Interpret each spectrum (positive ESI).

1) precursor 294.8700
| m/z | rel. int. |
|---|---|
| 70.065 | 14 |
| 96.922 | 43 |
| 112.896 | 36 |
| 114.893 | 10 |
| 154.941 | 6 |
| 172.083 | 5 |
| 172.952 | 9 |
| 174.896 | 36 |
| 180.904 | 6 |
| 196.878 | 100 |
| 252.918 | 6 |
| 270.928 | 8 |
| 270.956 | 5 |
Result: Likely inorganic or metal-containing ion. Estimated probability 0.65. Retention 15 s.

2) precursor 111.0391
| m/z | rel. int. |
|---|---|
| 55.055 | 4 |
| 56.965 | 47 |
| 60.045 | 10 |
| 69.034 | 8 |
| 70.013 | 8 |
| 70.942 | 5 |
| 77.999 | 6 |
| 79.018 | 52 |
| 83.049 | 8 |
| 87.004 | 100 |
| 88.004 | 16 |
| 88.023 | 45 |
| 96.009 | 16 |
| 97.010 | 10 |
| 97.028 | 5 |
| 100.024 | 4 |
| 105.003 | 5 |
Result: Low-mass fragments fit 60.045 C2H6NO+. Retention 20 s.

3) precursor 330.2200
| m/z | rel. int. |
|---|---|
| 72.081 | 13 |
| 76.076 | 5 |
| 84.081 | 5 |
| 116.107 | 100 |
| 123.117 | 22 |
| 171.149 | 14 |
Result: Low-mass fragments fit 123.117 C9H15+, 116.107 C6H14NO+, 76.076 C3H10NO+, 72.081 C4H10N+. Retention 150 s.

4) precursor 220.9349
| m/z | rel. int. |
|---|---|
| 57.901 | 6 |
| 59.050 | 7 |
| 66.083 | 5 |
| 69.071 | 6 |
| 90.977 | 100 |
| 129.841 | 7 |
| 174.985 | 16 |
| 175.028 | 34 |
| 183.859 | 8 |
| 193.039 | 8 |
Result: No annotation. Retention 199 s.

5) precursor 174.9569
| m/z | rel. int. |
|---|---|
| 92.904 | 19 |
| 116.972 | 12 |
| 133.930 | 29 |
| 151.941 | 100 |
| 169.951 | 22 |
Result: Likely inorganic or metal-containing ion. Estimated probability 0.80. Retention 470 s.

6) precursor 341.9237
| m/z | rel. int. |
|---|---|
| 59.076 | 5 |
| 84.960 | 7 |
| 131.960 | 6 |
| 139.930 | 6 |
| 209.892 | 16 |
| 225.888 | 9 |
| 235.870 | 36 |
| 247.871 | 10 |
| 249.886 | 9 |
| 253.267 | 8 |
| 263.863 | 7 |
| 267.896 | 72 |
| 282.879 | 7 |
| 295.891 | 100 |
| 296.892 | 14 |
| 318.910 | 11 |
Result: Likely inorganic or metal-containing ion. Estimated probability 0.80. Retention 720 s.

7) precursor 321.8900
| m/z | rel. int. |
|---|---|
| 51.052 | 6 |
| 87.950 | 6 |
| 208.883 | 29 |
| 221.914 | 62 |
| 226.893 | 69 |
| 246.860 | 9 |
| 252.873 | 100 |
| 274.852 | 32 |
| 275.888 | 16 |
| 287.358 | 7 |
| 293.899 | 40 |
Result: Likely inorganic or metal-containing ion. Estimated probability 0.80. Retention 739 s.

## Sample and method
MS platform: Q Exactive
Run type: blank
Title: SEED - Saliva Dataset
Tags: saliva, human, SEED
